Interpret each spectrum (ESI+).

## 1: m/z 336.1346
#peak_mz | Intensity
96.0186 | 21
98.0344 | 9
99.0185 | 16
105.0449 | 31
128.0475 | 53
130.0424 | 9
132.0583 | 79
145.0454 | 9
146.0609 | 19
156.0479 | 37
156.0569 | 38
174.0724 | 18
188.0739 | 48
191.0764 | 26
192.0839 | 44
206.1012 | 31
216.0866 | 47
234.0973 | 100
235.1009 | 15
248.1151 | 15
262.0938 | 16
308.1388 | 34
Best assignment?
Losses from the precursor: CO to 308.1388. Small ions: 105.0449 C6H5N2+, 99.0185 C3H3N2O2+, 98.0344 C3H4N3O+, 96.0186 C3H2N3O+. Candidate ion formulas, none certain: C11H22N5O5S+ (score 0.09, explains 87%). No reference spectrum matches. RT 241 s.

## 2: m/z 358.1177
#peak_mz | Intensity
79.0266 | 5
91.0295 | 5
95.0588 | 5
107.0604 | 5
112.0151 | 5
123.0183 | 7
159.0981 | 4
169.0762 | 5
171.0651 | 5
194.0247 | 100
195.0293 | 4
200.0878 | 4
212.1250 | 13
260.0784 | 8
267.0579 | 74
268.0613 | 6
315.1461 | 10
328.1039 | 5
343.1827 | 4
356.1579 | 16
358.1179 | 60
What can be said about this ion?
Small ions: 123.0183 C5H3N2O2+, 91.0295 C5H3N2+. Formula: undetermined. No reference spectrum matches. RT 242 s.

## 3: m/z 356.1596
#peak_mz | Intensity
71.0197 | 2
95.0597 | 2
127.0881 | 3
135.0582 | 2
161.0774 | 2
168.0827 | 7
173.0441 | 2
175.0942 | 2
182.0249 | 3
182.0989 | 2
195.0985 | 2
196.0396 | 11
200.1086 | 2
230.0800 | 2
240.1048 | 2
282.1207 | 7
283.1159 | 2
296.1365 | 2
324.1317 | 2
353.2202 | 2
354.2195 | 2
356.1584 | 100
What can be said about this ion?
Losses from the precursor: CH4O to 324.1317, C2H4O2 to 296.1365. Small ions: 95.0597 C5H7N2+. Formula: undetermined. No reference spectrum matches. RT 244 s.

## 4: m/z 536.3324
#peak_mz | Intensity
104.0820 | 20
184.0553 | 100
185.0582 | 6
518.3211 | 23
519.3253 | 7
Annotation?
Losses from the precursor: H2O to 518.3211. Small ions: 104.0820 C3H10N3O+. Formula: undetermined. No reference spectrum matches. RT 252 s.

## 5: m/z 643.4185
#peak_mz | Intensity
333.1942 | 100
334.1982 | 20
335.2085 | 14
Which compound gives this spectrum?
Candidate ion formulas, none certain: C33H59N2O10+ (score 0.10, explains 100%). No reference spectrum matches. RT 262 s.

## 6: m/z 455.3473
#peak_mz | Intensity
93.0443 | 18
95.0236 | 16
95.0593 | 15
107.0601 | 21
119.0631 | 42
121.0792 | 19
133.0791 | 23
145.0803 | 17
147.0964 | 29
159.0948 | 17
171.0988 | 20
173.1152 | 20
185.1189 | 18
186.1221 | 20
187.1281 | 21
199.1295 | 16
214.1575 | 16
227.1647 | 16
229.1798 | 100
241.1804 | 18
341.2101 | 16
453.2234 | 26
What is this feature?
Small ions: 107.0601 C6H7N2+, 95.0236 C4H3N2O+, 93.0443 C5H5N2+. Formula: undetermined. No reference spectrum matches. RT 272 s.

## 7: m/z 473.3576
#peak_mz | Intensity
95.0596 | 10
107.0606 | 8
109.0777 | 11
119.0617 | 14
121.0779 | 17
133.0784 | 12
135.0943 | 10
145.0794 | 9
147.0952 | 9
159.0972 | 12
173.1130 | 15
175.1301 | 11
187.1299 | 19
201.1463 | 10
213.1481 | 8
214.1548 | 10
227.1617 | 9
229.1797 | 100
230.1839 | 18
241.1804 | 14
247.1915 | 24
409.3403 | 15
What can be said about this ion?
Losses from the precursor: CH2O2 + H2O to 409.3403. Small ions: 107.0606 C6H7N2+, 95.0596 C5H7N2+. Formula: undetermined. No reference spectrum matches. RT 276 s.

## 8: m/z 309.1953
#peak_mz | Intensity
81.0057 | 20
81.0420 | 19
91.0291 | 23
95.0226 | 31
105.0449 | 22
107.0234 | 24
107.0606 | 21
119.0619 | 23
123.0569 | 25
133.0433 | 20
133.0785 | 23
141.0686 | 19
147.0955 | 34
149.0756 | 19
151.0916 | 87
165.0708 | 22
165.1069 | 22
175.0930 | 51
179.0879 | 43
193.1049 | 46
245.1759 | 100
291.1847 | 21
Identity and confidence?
Losses from the precursor: H2O to 291.1847. Small ions: 165.0708 C13H9+, 107.0606 C6H7N2+, 105.0449 C6H5N2+, 91.0291 C5H3N2+. Formula: undetermined. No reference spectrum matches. RT 277 s.

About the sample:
Species: Tricholoma murrillianum
MS platform: impact HD
Setting: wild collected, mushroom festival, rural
Extract: methanol
Material: mushroom fruiting body tissue
Title: Mount Pisgah Mushrooms 2019 Samples
